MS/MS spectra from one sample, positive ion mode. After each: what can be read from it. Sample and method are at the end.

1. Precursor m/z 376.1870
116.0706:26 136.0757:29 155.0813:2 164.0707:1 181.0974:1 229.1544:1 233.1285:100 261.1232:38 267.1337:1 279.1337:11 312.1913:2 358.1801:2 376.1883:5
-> [M+H]+ of C19H25N3O5; probably Pro-Tyr-Pro, O=C(NC(Cc1ccc(O)cc1)C(=O)N1CCCC1C(=O)O)C1CCCN1 or a near isomer. Estimated probability 0.73. Retention 1.4 min.
Annotated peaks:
  376.1883 = C19H26N3O5+ precursor
  279.1337 = C14H19N2O4+ (C5H7NO lost)
  261.1232 = C14H17N2O3+ (C5H9NO2 lost)
  233.1285 = C13H17N2O2+ (C6H9NO3 lost)
  136.0757 = C8H10NO+
  116.0706 = C5H10NO2+
Structure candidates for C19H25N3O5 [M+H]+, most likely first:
  Pro-Tyr-Pro, O=C(NC(Cc1ccc(O)cc1)C(=O)N1CCCC1C(=O)O)C1CCCN1: 0.73
  none of these: 0.27

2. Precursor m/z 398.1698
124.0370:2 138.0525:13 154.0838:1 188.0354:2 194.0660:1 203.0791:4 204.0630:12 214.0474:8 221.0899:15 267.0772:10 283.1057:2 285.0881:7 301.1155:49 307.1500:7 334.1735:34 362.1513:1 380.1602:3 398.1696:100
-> Tentatively Pro-Tyr-Pro, O=C(NC(Cc1ccc(O)cc1)C(=O)N1CCCC1C(=O)O)C1CCCN1 or a related isomer (C19H25N3O5, [M+Na]+). Another ion of the same compound would help confirm this. Estimated probability 0.66. Retention 1.4 min.
Annotated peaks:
  398.1696 = C19H25N3NaO5+ precursor
  307.1500 = C13H22N3NaO4+•
  301.1155 = C14H18N2NaO4+ (C5H7NO lost)
  283.1057 = C14H16N2NaO3+ (C5H9NO2 lost)
  221.0899 = C9H14N2NaO3+ (C10H11NO2 lost)
  214.0474 = C10H9NNaO3+ (C9H16N2O2 lost)
  204.0630 = C9H11NNaO3+ (C10H14N2O2 lost)
  203.0791 = C9H12N2NaO2+ (C10H13NO3 lost)
  138.0525 = C5H9NNaO2+
  124.0370 = C4H7NNaO2+

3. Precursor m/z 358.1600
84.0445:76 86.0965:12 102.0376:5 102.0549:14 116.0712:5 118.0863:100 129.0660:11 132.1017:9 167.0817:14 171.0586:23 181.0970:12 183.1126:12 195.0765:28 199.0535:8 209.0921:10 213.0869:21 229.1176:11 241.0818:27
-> Ion formula probably C15H24N3O7+. Estimated probability 0.83. Retention 1.4 min.
Annotated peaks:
  241.0818 = C10H13N2O5+ (C5H11NO2 lost)
  229.1176 = C10H17N2O4+ (C5H7NO3 lost)
  213.0869 = C9H13N2O4+ (C6H11NO3 lost)
  209.0921 = C10H13N2O3+ (C5H11NO4 lost)
  195.0765 = C9H11N2O3+ (C6H13NO4 lost)
  183.1126 = C9H15N2O2+ (C6H9NO5 lost)
  181.0970 = C9H13N2O2+ (C6H11NO5 lost)
  167.0817 = C8H11N2O2+ (C7H13NO5 lost)
  132.1017 = C6H14NO2+
  129.0660 = C5H9N2O2+
  118.0863 = C5H12NO2+
  116.0712 = C5H10NO2+
  102.0549 = C4H8NO2+
  86.0965 = C5H12N+
  84.0445 = C4H6NO+

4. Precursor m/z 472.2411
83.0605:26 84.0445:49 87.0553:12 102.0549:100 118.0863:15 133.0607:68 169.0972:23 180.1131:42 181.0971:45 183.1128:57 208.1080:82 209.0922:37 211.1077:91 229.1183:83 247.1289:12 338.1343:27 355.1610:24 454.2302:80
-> C20H34N5O8+; most likely C20H33N5O8 as [M+H]+. No structure assigned. Estimated probability 0.71. Retention 1.4 min.
Annotated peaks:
  454.2302 = C20H32N5O7+ (H2O lost)
  355.1610 = C15H23N4O6+ (C5H11NO2 lost)
  338.1343 = C15H20N3O6+ (C5H14N2O2 lost)
  247.1289 = C10H19N2O5+
  229.1183 = C10H17N2O4+
  211.1077 = C10H15N2O3+
  209.0922 = C10H13N2O3+
  208.1080 = C10H14N3O2+
  183.1128 = C9H15N2O2+
  181.0971 = C9H13N2O2+
  180.1131 = C9H14N3O+
  169.0972 = C8H13N2O2+
  133.0607 = C4H9N2O3+
  118.0863 = C5H12NO2+
  102.0549 = C4H8NO2+
  87.0553 = C3H7N2O+
  84.0445 = C4H6NO+
  83.0605 = C4H7N2+
Structure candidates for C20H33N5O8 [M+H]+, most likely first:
  CC(C)C(NC(=O)C(CCC(=O)O)NC(=O)C1CCCN1C(=O)C(N)CCC(N)=O)C(=O)O (in silico): 0.13
  CC(C)C(NC(=O)C(CCC(=O)O)NC(=O)C(CCC(N)=O)NC(=O)C1CCCN1)C(=O)O (in silico): 0.03
  none of these: 0.84

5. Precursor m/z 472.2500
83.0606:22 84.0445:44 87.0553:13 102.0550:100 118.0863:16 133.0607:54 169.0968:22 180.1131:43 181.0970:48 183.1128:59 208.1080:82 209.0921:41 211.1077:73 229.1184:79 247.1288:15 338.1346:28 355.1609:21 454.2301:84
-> Fragments with one fitting formula: 118.0863 C5H12NO2+, 102.0550 C4H8NO2+, 87.0553 C3H7N2O+, 84.0445 C4H6NO+, 83.0606 C4H7N2+. Possible markers: 84.0445 (glutamate or glutamine fragment). No confident formula. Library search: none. Retention 1.4 min.

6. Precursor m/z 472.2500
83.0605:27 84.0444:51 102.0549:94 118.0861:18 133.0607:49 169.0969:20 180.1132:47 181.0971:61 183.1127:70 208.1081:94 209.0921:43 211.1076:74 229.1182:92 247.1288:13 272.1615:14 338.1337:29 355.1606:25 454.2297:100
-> Fragments with one fitting formula: 118.0861 C5H12NO2+, 102.0549 C4H8NO2+, 84.0444 C4H6NO+, 83.0605 C4H7N2+. Possible markers: 84.0444 (glutamate or glutamine fragment). No confident formula. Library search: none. Retention 1.5 min.

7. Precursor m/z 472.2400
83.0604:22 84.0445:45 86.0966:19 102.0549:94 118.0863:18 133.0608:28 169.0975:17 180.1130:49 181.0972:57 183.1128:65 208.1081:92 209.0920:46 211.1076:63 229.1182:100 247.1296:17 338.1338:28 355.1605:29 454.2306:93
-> C20H34N5O8+; most likely C20H33N5O8 as [M+H]+. No structure assigned. Estimated probability 0.72. Retention 1.5 min.
Annotated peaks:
  454.2306 = C20H32N5O7+ (H2O lost)
  355.1605 = C15H23N4O6+ (C5H11NO2 lost)
  338.1338 = C15H20N3O6+ (C5H14N2O2 lost)
  247.1296 = C10H19N2O5+
  229.1182 = C10H17N2O4+
  211.1076 = C10H15N2O3+
  209.0920 = C10H13N2O3+
  208.1081 = C10H14N3O2+
  183.1128 = C9H15N2O2+
  181.0972 = C9H13N2O2+
  180.1130 = C9H14N3O+
  169.0975 = C8H13N2O2+
  133.0608 = C4H9N2O3+
  118.0863 = C5H12NO2+
  102.0549 = C4H8NO2+
  86.0966 = C5H12N+
  84.0445 = C4H6NO+
  83.0604 = C4H7N2+
Structure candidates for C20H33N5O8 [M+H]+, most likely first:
  CC(C)C(NC(=O)C(CCC(=O)O)NC(=O)C1CCCN1C(=O)C(N)CCC(N)=O)C(=O)O (in silico): 0.13
  CC(C)C(NC(=O)C(CCC(=O)O)NC(=O)C(CCC(N)=O)NC(=O)C1CCCN1)C(=O)O (in silico): 0.03
  none of these: 0.84

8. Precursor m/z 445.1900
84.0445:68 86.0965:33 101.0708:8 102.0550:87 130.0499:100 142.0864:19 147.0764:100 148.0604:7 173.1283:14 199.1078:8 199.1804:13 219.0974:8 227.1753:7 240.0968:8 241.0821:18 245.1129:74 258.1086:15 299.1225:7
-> Probably not a sample metabolite as such: magnesium adduct ion, MgC16H36NO9Cl+. Estimated probability 0.55. Retention 1.5 min.

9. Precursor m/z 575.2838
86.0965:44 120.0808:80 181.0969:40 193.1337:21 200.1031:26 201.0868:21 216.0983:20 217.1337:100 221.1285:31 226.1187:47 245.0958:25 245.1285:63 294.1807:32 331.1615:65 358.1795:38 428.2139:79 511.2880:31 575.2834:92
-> [M+H]+ of C27H38N6O8; probably NC(=O)CCC(NC(=O)C1CCCN1C(=O)C1CCCN1C(=O)C(N)Cc1ccccc1)C(=O)NC(CO)C(=O)O or a near isomer. Class: Polypeptides. Estimated probability 0.72. Retention 1.5 min.
Annotated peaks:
  575.2834 = C27H39N6O8+ precursor
  428.2139 = C18H30N5O7+ (C9H9NO lost)
  358.1795 = C24H24NO2+
  331.1615 = C13H23N4O6+
  294.1807 = C15H24N3O3+
  245.1285 = C14H17N2O2+
  245.0958 = C18H13O+
  226.1187 = C10H16N3O3+
  221.1285 = C12H17N2O2+
  217.1337 = C13H17N2O+
  216.0983 = C8H14N3O4+
  201.0868 = C8H13N2O4+
  200.1031 = C8H14N3O3+
  193.1337 = C11H17N2O+
  181.0969 = C9H13N2O2+
  120.0808 = C8H10N+
  86.0965 = C5H12N+
Structure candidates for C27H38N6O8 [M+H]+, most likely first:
  NC(=O)CCC(NC(=O)C1CCCN1C(=O)C1CCCN1C(=O)C(N)Cc1ccccc1)C(=O)NC(CO)C(=O)O: 0.72
  none of these: 0.28

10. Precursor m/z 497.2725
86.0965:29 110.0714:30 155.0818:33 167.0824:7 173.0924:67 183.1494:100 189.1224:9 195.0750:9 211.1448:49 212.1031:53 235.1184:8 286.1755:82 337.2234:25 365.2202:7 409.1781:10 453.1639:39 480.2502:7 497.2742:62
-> Tentatively CCC(C)C(NC(=O)C1CCCN1C(=O)CN)C(=O)N1CCCC1C(=O)NC(CC(N)=O)C(=O)O or a related isomer (C22H36N6O7, [M+H]+). Class: Polypeptides. This scan alone may not settle the call. Estimated probability 0.51. Retention 1.5 min.
Annotated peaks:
  497.2742 = C22H37N6O7+ precursor
  286.1755 = C13H24N3O4+
  212.1031 = C9H14N3O3+
  211.1448 = C11H19N2O2+
  183.1494 = C10H19N2O+
  173.0924 = C7H13N2O3+
  167.0824 = C8H11N2O2+
  155.0818 = C7H11N2O2+
  110.0714 = C5H8N3+
  86.0965 = C5H12N+
Structure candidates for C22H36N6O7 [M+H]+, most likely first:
  CCC(C)C(NC(=O)C1CCCN1C(=O)CN)C(=O)N1CCCC1C(=O)NC(CC(N)=O)C(=O)O: 0.27
  CC(C)CC(NC(=O)C1CCCN1C(=O)CN)C(=O)N1CCCC1C(=O)NC(CC(N)=O)C(=O)O (in silico): 0.08
  none of these: 0.65

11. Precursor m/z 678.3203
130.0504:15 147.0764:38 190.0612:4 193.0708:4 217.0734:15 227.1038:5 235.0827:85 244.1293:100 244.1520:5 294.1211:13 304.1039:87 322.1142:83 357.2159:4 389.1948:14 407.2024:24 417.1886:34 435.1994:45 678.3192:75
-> Ion formula probably C29H44N9O10+. Class: Polypeptides. Estimated probability 0.85. Retention 1.6 min.
Annotated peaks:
  678.3192 = C29H44N9O10+ precursor
  244.1520 = C8H18N7O2+
  244.1293 = C10H18N3O4+
  235.0827 = C10H11N4O3+
  227.1038 = C11H11N6+
  217.0734 = C12H11NO3+•
  193.0708 = C7H13O6+
  147.0764 = C5H11N2O3+
  130.0504 = C5H8NO3+

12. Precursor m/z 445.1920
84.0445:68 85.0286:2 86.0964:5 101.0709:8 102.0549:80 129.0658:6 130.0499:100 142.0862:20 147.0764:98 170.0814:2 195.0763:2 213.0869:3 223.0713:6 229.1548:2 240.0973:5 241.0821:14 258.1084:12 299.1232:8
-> Probably not a sample metabolite as such: magnesium adduct ion, MgC16H36NO9Cl+. Estimated probability 0.55. Retention 1.6 min.

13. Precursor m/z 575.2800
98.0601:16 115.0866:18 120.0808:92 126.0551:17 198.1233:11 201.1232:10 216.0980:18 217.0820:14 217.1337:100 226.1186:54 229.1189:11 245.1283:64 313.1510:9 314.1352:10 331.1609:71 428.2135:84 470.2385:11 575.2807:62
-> [M+H]+ of C27H38N6O8; probably NC(=O)CCC(NC(=O)C1CCCN1C(=O)C1CCCN1C(=O)C(N)Cc1ccccc1)C(=O)NC(CO)C(=O)O or a near isomer. Class: Polypeptides. Estimated probability 0.78. Retention 1.6 min.
Annotated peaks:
  575.2807 = C27H39N6O8+ precursor
  470.2385 = C24H32N5O5+ (C3H7NO3 lost)
  428.2135 = C18H30N5O7+ (C9H9NO lost)
  331.1609 = C13H23N4O6+
  314.1352 = C13H20N3O6+
  313.1510 = C13H21N4O5+
  245.1283 = C14H17N2O2+
  226.1186 = C10H16N3O3+
  217.1337 = C13H17N2O+
  217.0820 = C8H13N2O5+
  216.0980 = C8H14N3O4+
  201.1232 = C9H17N2O3+
  198.1233 = C9H16N3O2+
  126.0551 = C6H8NO2+
  120.0808 = C8H10N+
  115.0866 = C5H11N2O+
  98.0601 = C5H8NO+
Structure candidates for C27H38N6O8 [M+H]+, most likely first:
  NC(=O)CCC(NC(=O)C1CCCN1C(=O)C1CCCN1C(=O)C(N)Cc1ccccc1)C(=O)NC(CO)C(=O)O: 0.78
  none of these: 0.22

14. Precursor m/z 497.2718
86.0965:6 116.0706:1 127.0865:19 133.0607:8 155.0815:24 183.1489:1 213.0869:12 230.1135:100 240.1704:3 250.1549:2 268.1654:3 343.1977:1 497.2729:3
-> Tentatively CCC(C)C(NC(=O)C1CCCN1C(=O)CN)C(=O)N1CCCC1C(=O)NC(CC(N)=O)C(=O)O or a related isomer (C22H36N6O7, [M+H]+). Class: Polypeptides. Estimated probability 0.52. Retention 1.7 min.
Annotated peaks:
  497.2729 = C22H37N6O7+ precursor
  230.1135 = C9H16N3O4+
  213.0869 = C9H13N2O4+
  155.0815 = C7H11N2O2+
  133.0607 = C4H9N2O3+
  127.0865 = C6H11N2O+
  86.0965 = C5H12N+
Structure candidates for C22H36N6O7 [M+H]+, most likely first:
  CCC(C)C(NC(=O)C1CCCN1C(=O)CN)C(=O)N1CCCC1C(=O)NC(CC(N)=O)C(=O)O: 0.30
  CC(C)CC(NC(=O)C1CCCN1C(=O)CN)C(=O)N1CCCC1C(=O)NC(CC(N)=O)C(=O)O (in silico): 0.10
  none of these: 0.60

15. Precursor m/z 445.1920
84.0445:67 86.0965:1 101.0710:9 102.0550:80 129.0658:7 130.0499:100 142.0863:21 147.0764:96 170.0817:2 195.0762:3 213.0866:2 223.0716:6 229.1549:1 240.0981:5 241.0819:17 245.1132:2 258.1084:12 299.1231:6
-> Probably not a sample metabolite as such: magnesium adduct ion, MgC16H36NO9Cl+. Estimated probability 0.55. Retention 1.7 min.

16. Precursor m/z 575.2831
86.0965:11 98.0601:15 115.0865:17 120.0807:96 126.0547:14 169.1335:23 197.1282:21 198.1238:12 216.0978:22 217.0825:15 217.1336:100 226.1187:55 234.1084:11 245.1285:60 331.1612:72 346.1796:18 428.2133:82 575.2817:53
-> [M+H]+ of C27H38N6O8; probably NC(=O)CCC(NC(=O)C1CCCN1C(=O)C1CCCN1C(=O)C(N)Cc1ccccc1)C(=O)NC(CO)C(=O)O or a near isomer. Class: Polypeptides. Estimated probability 0.78. Retention 1.8 min.
Annotated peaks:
  575.2817 = C27H39N6O8+ precursor
  428.2133 = C18H30N5O7+ (C9H9NO lost)
  346.1796 = C23H24NO2+
  331.1612 = C13H23N4O6+
  245.1285 = C14H17N2O2+
  234.1084 = C8H16N3O5+
  226.1187 = C10H16N3O3+
  217.1336 = C13H17N2O+
  216.0978 = C8H14N3O4+
  198.1238 = C9H16N3O2+
  197.1282 = C10H17N2O2+
  169.1335 = C9H17N2O+
  126.0547 = C6H8NO2+
  120.0807 = C8H10N+
  115.0865 = C5H11N2O+
  98.0601 = C5H8NO+
  86.0965 = C5H12N+
Structure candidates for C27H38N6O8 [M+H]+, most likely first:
  NC(=O)CCC(NC(=O)C1CCCN1C(=O)C1CCCN1C(=O)C(N)Cc1ccccc1)C(=O)NC(CO)C(=O)O: 0.78
  none of these: 0.22

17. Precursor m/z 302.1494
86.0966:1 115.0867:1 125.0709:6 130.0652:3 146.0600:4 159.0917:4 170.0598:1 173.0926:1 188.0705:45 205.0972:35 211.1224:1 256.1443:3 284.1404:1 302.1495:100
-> Tentatively prolyltryptophan, O=C(O)C(Cc1c[nH]c2ccccc12)NC(=O)C1CCCN1 or a related isomer (C16H19N3O3, [M+H]+). Class: Carboxylic acids and derivatives. Estimated probability 0.70. Retention 1.9 min.
Annotated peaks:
  302.1495 = C16H20N3O3+ precursor
  256.1443 = C15H18N3O+ (CH2O2 lost)
  205.0972 = C11H13N2O2+ (C5H7NO lost)
  188.0705 = C11H10NO2+ (C5H10N2O lost)
  159.0917 = C10H11N2+ (C6H9NO3 lost)
  146.0600 = C9H8NO+ (C7H12N2O2 lost)
  130.0652 = C9H8N+ (C7H12N2O3 lost)
  125.0709 = C6H9N2O+ (C10H11NO2 lost)
Structure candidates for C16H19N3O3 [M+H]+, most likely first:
  prolyltryptophan, O=C(O)C(Cc1c[nH]c2ccccc12)NC(=O)C1CCCN1: 0.70
  none of these: 0.30

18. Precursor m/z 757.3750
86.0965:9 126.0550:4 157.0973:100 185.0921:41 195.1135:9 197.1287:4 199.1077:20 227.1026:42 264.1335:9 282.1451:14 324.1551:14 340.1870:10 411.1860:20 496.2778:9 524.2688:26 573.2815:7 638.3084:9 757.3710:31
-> C32H53N8O13+; most likely C32H52N8O13 as [M+H]+. No structure assigned. Estimated probability 0.81. Retention 1.9 min.
Annotated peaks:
  757.3710 = C32H53N8O13+ precursor
  324.1551 = C15H22N3O5+
  264.1335 = C13H18N3O3+
  227.1026 = C10H15N2O4+
  199.1077 = C9H15N2O3+
  195.1135 = C10H15N2O2+
  185.0921 = C8H13N2O3+
  157.0973 = C7H13N2O2+
  126.0550 = C6H8NO2+
  86.0965 = C5H12N+

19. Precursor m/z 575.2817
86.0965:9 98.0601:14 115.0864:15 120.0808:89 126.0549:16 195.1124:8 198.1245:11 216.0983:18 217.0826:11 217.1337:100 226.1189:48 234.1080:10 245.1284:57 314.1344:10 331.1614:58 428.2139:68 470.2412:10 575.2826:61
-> [M+H]+ of C27H38N6O8; probably NC(=O)CCC(NC(=O)C1CCCN1C(=O)C1CCCN1C(=O)C(N)Cc1ccccc1)C(=O)NC(CO)C(=O)O or a near isomer. Class: Polypeptides. Estimated probability 0.78. Retention 1.9 min.
Annotated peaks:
  575.2826 = C27H39N6O8+ precursor
  428.2139 = C18H30N5O7+ (C9H9NO lost)
  331.1614 = C13H23N4O6+
  314.1344 = C13H20N3O6+
  245.1284 = C14H17N2O2+
  234.1080 = C8H16N3O5+
  226.1189 = C10H16N3O3+
  217.1337 = C13H17N2O+
  216.0983 = C8H14N3O4+
  198.1245 = C9H16N3O2+
  195.1124 = C10H15N2O2+
  126.0549 = C6H8NO2+
  120.0808 = C8H10N+
  115.0864 = C5H11N2O+
  98.0601 = C5H8NO+
  86.0965 = C5H12N+
Structure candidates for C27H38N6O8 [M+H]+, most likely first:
  NC(=O)CCC(NC(=O)C1CCCN1C(=O)C1CCCN1C(=O)C(N)Cc1ccccc1)C(=O)NC(CO)C(=O)O: 0.78
  none of these: 0.22

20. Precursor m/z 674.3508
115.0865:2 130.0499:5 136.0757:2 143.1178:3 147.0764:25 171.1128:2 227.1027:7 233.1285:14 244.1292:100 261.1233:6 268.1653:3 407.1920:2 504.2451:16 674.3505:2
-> C30H49N7NaO9+; most likely C30H49N7O9 as [M+Na]+. No structure assigned. Class: Polypeptides. Another ion of the same compound would help confirm this. Estimated probability 0.89. Retention 1.9 min.
Annotated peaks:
  674.3505 = C30H49N7NaO9+ precursor
  261.1233 = C14H17N2O3+
  233.1285 = C13H17N2O2+
  147.0764 = C5H11N2O3+
  130.0499 = C5H8NO3+

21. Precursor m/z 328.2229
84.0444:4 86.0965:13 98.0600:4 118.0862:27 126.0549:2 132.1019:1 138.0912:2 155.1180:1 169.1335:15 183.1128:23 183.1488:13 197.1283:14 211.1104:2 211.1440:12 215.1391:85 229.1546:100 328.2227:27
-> Tentatively Ile-Pro-Val, CCC(C)C(N)C(=O)N1CCCC1C(=O)NC(C(=O)O)C(C)C or a related isomer (C16H29N3O4, [M+H]+). Estimated probability 0.52. Retention 1.9 min.
Annotated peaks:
  328.2227 = C16H30N3O4+ precursor
  229.1546 = C11H21N2O3+ (C5H9NO lost)
  215.1391 = C10H19N2O3+ (C6H11NO lost)
  211.1440 = C11H19N2O2+ (C5H11NO2 lost)
  197.1283 = C10H17N2O2+ (C6H13NO2 lost)
  183.1488 = C10H19N2O+ (C6H11NO3 lost)
  183.1128 = C9H15N2O2+ (C7H15NO2 lost)
  169.1335 = C9H17N2O+ (C7H13NO3 lost)
  118.0862 = C5H12NO2+
  86.0965 = C5H12N+
Structure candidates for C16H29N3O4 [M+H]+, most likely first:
  CCC(C)C(NC(=O)C1CCCN1C(=O)C(N)C(C)C)C(=O)O: 0.29
  Diprotin B, CC(C)CC(NC(=O)C1CCCN1C(=O)C(N)C(C)C)C(=O)O: 0.26
  Ile-Pro-Val, CCC(C)C(N)C(=O)N1CCCC1C(=O)NC(C(=O)O)C(C)C: 0.05
  none of these: 0.40

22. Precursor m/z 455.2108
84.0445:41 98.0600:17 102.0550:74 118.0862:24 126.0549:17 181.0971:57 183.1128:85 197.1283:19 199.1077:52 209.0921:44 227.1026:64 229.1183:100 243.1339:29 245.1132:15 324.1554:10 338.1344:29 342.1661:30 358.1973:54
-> Ion formula probably C20H31N4O8+. Estimated probability 0.51. Retention 2.0 min.
Annotated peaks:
  358.1973 = C16H28N3O6+ (C4H3NO2 lost)
  342.1661 = C15H24N3O6+ (C5H7NO2 lost)
  338.1344 = C15H20N3O6+ (C5H11NO2 lost)
  324.1554 = C15H22N3O5+ (C5H9NO3 lost)
  245.1132 = C10H17N2O5+
  243.1339 = C11H19N2O4+
  229.1183 = C10H17N2O4+
  227.1026 = C10H15N2O4+
  209.0921 = C10H13N2O3+
  199.1077 = C9H15N2O3+
  197.1283 = C10H17N2O2+
  183.1128 = C9H15N2O2+
  181.0971 = C9H13N2O2+
  126.0549 = C6H8NO2+
  118.0862 = C5H12NO2+
  102.0550 = C4H8NO2+
  98.0600 = C5H8NO+
  84.0445 = C4H6NO+
Structure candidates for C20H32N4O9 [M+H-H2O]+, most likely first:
  CC(C)C(NC(=O)C(CCC(=O)O)NC(=O)C1CCCN1C(=O)C(N)CCC(=O)O)C(=O)O (in silico): 0.12
  none of these: 0.88

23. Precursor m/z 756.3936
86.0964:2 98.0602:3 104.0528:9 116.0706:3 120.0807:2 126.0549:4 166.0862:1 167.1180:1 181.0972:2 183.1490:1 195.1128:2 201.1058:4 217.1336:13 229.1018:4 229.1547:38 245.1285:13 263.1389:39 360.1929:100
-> Ion formula probably C37H54N7O10+. This scan alone may not settle the call. Estimated probability 0.85. Retention 2.1 min.
Annotated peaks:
  263.1389 = C14H19N2O3+
  245.1285 = C14H17N2O2+
  229.1547 = C11H21N2O3+
  229.1018 = C18H13+
  217.1336 = C13H17N2O+

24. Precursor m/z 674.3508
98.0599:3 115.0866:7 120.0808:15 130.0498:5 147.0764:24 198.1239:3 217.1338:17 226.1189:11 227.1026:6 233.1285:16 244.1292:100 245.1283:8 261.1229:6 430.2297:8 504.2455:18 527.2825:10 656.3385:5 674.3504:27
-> Tentatively CC(N)C(=O)NC(C(=O)N1CCCC1C(=O)NC(Cc1ccc(O)cc1)C(=O)N1CCCC1C(=O)NC(CCC(N)=O)C(=O)O)C(C)C or a related isomer (C32H47N7O9, [M+H]+). Estimated probability 0.50. Retention 2.1 min.
Annotated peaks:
  674.3504 = C32H48N7O9+ precursor
  656.3385 = C32H46N7O8+ (H2O lost)
  527.2825 = C23H39N6O8+ (C9H9NO lost)
  504.2455 = C24H34N5O7+ (C8H14N2O2 lost)
  430.2297 = C18H32N5O7+
  261.1229 = C14H17N2O3+
  245.1283 = C14H17N2O2+
  244.1292 = C10H18N3O4+
  233.1285 = C13H17N2O2+
  227.1026 = C10H15N2O4+
  226.1189 = C10H16N3O3+
  217.1338 = C13H17N2O+
  147.0764 = C5H11N2O3+
  130.0498 = C5H8NO3+
  120.0808 = C8H10N+
  115.0866 = C5H11N2O+

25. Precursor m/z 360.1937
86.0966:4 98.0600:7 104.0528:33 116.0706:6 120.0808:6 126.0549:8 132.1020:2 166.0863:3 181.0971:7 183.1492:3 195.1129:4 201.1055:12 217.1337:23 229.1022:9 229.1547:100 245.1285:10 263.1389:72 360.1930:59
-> Fragments with one fitting formula: 126.0549 C6H8NO2+, 120.0808 C8H10N+, 116.0706 C5H10NO2+, 98.0600 C5H8NO+. Tentative formulas, best first: C16H30N3O4S+ (score 0.45, explains 95%). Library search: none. Retention 2.1 min.

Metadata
The study covers: Pseudomonas, Bacillus
Instrument: Q Exactive
Sample: medium: LB; time: 96 hours
Project: Pseud Bac timecourse
MassIVE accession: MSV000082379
